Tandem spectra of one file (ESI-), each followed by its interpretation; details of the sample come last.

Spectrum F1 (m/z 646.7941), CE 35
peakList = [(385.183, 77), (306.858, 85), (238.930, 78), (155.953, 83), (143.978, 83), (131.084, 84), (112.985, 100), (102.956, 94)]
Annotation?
Likely inorganic or metal-containing ion. Estimated probability 0.65. Observed at 83 s.

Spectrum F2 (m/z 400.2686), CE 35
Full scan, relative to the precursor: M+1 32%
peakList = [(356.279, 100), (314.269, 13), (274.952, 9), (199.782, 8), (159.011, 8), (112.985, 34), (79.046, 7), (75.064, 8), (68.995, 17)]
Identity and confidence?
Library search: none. No confident formula. Precursor loses CO2 to 356.279, C3H2O3 to 314.269. Observed at 94 s.

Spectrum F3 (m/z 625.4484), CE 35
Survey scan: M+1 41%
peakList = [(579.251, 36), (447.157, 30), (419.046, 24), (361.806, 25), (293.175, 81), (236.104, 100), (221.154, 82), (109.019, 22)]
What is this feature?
Tentative composition C36H63O8-. What was isolated is the M+2 isotope of that ion. Estimated probability 0.62. Observed at 90 s.

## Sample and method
Species: Homo sapiens
Mass spectrometer: Obitrap ID-X Tribrid
Sample metadata: time: 872 days post-mortem; decomposition stage: Skeletonised; method: HILIC, negative ESI, metabolomics; clinical group: deceased body donor; material: tibial bone
Dataset: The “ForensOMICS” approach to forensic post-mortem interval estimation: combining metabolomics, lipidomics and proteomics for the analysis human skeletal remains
